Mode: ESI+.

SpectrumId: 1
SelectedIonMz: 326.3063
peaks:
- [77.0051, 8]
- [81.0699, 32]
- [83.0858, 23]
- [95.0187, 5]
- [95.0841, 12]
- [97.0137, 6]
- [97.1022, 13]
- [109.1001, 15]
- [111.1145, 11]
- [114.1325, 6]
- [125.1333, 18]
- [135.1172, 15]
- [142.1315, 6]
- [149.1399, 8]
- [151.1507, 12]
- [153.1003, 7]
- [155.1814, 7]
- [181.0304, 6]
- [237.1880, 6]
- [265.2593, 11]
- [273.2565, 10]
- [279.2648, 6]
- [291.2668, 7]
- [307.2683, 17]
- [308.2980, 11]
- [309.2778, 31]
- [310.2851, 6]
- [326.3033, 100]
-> Small ions: 125.1333 C9H17+, 97.1022 C7H13+, 83.0858 C6H11+, 81.0699 C6H9+. Retention time: 6.4 min.

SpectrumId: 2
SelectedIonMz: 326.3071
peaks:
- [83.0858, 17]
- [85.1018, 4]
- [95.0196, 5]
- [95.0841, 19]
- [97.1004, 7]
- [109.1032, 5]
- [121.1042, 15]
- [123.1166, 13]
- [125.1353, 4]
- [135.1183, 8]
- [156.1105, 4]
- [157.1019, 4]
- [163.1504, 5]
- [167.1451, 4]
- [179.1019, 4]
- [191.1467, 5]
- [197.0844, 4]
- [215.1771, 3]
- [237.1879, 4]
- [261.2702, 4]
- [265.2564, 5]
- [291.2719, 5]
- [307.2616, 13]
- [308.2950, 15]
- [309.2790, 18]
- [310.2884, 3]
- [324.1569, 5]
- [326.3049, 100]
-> The ion is C20H40NO2+. Retention time: 6.4 min.

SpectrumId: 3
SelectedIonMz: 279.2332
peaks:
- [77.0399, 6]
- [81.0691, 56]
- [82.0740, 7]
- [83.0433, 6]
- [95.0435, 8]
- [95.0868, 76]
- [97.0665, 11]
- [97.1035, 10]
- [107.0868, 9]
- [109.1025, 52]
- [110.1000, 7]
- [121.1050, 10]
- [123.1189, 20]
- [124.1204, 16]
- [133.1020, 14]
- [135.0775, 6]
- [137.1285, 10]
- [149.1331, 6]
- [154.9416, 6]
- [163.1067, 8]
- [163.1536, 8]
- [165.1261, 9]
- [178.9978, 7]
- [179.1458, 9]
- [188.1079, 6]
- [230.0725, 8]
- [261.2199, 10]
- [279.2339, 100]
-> The ion is C18H31O2+. This scan alone may not settle the call. Retention time: 6.4 min.

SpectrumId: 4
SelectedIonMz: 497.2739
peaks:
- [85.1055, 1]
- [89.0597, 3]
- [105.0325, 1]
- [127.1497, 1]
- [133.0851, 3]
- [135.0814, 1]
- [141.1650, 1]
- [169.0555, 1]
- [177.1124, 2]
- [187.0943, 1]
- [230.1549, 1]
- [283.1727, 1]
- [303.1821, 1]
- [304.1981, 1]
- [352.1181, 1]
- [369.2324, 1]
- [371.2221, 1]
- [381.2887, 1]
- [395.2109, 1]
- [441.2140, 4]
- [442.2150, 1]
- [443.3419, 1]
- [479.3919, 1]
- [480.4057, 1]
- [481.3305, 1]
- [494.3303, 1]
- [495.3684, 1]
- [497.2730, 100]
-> The ion is C24H42NaO9+. Another ion of the same compound would help confirm this. Retention time: 6.4 min.

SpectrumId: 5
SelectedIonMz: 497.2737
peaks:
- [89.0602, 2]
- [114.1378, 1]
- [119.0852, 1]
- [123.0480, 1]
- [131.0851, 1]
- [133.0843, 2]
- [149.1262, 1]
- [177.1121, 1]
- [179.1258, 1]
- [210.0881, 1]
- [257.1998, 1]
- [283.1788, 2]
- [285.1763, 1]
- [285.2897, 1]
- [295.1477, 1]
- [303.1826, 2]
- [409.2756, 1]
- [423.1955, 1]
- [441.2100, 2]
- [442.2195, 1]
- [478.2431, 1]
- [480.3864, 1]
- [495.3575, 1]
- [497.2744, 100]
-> The ion is C24H42NaO9+. Another ion of the same compound would help confirm this. Retention time: 6.4 min.

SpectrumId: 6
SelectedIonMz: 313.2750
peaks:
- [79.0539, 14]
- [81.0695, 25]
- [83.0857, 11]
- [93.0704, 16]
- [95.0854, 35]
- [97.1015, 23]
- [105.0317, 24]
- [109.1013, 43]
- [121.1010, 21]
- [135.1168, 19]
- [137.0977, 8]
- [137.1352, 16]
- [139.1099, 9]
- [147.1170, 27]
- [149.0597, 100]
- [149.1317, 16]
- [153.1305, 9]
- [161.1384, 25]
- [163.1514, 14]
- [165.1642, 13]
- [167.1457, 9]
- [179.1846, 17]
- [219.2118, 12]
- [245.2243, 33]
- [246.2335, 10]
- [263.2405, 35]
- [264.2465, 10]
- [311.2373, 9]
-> The ion is C19H37O3+. Retention time: 6.4 min.

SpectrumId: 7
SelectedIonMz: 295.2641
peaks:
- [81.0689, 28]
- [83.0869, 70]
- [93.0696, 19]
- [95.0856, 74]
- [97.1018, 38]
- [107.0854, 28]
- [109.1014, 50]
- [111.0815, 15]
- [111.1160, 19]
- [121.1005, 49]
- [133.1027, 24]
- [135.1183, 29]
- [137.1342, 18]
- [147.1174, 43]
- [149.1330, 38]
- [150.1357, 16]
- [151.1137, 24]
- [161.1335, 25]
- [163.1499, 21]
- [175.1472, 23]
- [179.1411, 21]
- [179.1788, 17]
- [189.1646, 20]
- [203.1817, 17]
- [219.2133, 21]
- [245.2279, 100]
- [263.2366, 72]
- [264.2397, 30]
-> Mass differences fit CH4O to 263.2366. Small ions: 149.1330 C11H17+, 111.0815 C7H11O+, 109.1014 C8H13+, 107.0854 C8H11+, 97.1018 C7H13+, 95.0856 C7H11+, 93.0696 C7H9+. Retention time: 6.4 min.

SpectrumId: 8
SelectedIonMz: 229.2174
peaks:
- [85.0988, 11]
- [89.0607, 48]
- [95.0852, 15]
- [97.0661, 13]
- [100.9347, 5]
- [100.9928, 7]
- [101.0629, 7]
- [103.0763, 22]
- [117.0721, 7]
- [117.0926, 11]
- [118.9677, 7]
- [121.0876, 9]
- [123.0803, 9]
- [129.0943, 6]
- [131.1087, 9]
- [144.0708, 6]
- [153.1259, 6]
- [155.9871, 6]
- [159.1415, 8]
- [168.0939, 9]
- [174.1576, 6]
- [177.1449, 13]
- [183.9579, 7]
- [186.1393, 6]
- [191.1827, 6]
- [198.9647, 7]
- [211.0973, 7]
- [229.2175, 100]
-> The ion is C14H29O2+. Retention time: 6.4 min.

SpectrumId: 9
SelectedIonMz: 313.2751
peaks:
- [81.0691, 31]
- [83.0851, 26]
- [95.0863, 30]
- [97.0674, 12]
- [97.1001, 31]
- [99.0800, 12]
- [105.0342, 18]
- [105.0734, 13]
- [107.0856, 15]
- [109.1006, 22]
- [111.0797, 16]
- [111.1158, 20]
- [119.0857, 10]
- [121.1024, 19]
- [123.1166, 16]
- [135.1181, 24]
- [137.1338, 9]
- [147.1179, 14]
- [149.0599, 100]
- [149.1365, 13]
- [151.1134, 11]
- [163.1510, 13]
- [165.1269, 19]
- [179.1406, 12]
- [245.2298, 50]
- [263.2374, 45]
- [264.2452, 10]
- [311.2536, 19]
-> The ion is C19H37O3+. Retention time: 6.4 min.

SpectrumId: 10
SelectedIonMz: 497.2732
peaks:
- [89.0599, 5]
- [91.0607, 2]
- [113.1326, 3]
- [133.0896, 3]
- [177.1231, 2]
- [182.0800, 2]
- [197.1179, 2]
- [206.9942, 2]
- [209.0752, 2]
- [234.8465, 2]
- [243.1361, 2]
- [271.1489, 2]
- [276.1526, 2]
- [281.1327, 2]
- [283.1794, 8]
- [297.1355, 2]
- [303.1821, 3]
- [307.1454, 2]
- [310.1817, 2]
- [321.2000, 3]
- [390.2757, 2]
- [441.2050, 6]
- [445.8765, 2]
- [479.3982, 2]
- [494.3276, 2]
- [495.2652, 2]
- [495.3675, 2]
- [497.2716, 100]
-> The ion is C24H42NaO9+. Another ion of the same compound would help confirm this. Retention time: 6.4 min.

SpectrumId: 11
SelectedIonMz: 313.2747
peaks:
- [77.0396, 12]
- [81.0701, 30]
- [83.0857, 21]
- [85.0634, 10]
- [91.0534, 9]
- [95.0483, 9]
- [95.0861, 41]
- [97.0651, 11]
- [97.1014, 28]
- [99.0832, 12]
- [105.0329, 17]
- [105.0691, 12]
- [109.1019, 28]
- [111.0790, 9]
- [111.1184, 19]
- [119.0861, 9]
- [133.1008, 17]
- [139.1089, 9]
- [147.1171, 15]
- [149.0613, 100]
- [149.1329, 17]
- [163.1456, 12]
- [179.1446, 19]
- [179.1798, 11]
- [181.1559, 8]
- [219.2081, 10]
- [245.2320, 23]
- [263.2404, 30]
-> The ion is C19H37O3+. Retention time: 6.5 min.

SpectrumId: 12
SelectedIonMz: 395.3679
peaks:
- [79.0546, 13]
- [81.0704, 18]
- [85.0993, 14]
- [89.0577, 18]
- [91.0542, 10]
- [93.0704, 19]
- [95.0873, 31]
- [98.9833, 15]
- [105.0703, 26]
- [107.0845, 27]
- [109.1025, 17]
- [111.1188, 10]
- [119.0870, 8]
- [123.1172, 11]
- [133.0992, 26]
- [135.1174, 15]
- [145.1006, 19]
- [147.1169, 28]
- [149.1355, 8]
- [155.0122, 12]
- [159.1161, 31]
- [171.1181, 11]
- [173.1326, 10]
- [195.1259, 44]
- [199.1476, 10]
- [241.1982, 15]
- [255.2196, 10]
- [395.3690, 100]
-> Best ion formula, uncertain: C29H47+. This scan alone may not settle the call. Retention time: 6.5 min.

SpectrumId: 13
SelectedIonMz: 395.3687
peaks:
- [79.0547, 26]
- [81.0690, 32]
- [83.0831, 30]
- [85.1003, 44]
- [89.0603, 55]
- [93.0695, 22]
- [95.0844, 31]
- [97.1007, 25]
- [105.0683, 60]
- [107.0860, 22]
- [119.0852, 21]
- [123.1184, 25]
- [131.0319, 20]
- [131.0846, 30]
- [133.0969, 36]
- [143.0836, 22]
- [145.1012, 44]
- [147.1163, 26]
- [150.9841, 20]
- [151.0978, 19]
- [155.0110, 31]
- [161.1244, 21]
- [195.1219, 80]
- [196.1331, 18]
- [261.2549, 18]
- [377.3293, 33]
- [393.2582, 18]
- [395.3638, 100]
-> Small ions: 145.1012 C11H13+, 133.0969 C5H13N2O2+, 119.0852 C9H11+, 107.0860 C8H11+, 97.1007 C7H13+, 93.0695 C7H9+, 89.0603 C4H9O2+, 79.0547 C6H7+. Possible markers: 89.0603 (polyethylene glycol unit). Retention time: 6.5 min.

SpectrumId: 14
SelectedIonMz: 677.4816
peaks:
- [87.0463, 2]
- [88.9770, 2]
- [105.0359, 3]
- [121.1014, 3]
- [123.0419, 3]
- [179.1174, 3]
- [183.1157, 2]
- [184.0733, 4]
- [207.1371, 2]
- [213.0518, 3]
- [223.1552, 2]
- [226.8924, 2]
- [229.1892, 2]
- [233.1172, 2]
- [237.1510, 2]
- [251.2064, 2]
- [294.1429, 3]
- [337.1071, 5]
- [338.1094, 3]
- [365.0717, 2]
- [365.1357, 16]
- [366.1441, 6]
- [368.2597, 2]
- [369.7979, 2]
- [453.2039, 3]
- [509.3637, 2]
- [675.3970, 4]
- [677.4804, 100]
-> Small ions: 121.1014 C9H13+. Retention time: 6.5 min.

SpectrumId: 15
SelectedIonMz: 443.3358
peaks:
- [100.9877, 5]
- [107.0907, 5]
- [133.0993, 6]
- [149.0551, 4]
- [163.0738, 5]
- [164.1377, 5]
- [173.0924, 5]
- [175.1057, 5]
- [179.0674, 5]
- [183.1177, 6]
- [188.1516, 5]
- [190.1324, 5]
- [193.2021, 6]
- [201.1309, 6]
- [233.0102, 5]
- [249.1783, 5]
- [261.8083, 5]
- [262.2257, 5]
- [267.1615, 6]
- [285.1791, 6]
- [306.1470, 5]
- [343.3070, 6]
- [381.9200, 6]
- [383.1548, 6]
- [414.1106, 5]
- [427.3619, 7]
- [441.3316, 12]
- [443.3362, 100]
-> Best ion formula, uncertain: C23H48NaO6+. Another ion of the same compound would help confirm this. Retention time: 6.5 min.

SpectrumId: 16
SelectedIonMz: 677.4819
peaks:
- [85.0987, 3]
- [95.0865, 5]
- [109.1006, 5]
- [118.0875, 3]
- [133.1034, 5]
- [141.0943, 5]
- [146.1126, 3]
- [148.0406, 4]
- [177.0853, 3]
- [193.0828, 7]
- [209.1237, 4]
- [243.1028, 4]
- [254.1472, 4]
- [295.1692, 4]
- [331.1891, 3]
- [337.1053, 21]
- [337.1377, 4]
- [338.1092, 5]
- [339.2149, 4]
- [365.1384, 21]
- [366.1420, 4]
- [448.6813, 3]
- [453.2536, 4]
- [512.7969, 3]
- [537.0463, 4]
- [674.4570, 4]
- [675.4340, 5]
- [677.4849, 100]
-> Small ions: 118.0875 C5H12NO2+, 109.1006 C8H13+, 95.0865 C7H11+. Retention time: 6.5 min.

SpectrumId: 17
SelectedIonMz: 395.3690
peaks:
- [81.0702, 61, "C6H9+"]
- [83.0861, 19, "C6H11+"]
- [85.1014, 12, "C6H13+"]
- [95.0844, 20]
- [99.1167, 9, "C7H15+"]
- [105.0702, 19, "C8H9+"]
- [109.0988, 9]
- [111.1162, 10, "C8H15+"]
- [117.0658, 6]
- [119.0853, 22, "C9H11+"]
- [123.1208, 11]
- [133.1018, 20, "C10H13+"]
- [135.1203, 7]
- [145.1021, 46, "C11H13+"]
- [146.1063, 9]
- [147.1149, 26]
- [149.1317, 10]
- [159.1155, 32]
- [185.1393, 10]
- [187.1524, 8]
- [189.1654, 6, "C14H21+"]
- [201.1643, 9, "C15H21+"]
- [213.1675, 12]
- [255.2133, 26]
- [275.2734, 11, "C20H35+"]
- [283.2469, 7]
- [393.2672, 9]
- [395.3697, 100, "C29H47+ precursor"]
-> The ion is C29H47+. This scan alone may not settle the call. Retention time: 6.6 min.

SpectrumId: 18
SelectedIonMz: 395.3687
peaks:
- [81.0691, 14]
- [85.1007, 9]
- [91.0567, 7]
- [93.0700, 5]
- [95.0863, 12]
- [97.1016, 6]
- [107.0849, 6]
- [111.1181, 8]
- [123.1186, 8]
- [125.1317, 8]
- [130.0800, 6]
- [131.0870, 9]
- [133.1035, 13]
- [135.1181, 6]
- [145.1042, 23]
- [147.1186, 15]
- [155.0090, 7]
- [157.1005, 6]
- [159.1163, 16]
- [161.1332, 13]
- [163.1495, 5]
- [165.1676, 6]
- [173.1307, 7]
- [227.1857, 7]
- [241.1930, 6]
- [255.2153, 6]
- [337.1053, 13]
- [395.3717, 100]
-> Small ions: 163.1495 C12H19+, 161.1332 C12H17+, 135.1181 C10H15+, 111.1181 C8H15+, 97.1016 C7H13+, 95.0863 C7H11+, 93.0700 C7H9+, 85.1007 C6H13+. Retention time: 6.6 min.

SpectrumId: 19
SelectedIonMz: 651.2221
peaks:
- [85.0996, 4]
- [101.0596, 4]
- [104.0513, 4]
- [105.0734, 4]
- [113.0601, 4]
- [147.0791, 4]
- [161.0992, 9]
- [175.0279, 4]
- [219.1786, 4]
- [227.1803, 4]
- [241.1981, 5]
- [260.1433, 4]
- [279.2363, 4]
- [314.1839, 4]
- [337.1059, 100, "C18H18NaO5+"]
- [337.1727, 4]
- [338.1075, 20]
- [339.1170, 7]
- [340.1142, 4]
- [343.1205, 4]
- [365.1386, 5]
- [425.0305, 5]
- [568.4393, 4]
- [647.4705, 30]
- [648.3991, 10]
- [648.4748, 25]
- [649.4366, 9]
- [649.4787, 13]
-> Best ion formula, uncertain: C36H36NaO10+. Retention time: 6.6 min.

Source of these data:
Organism or sample type: Homo sapiens
Instrument: maXis
Extract: 90% EtOH
Clinical group: born by C-section
Treatment: antibiotic use within <1 week
Material: stool
Study: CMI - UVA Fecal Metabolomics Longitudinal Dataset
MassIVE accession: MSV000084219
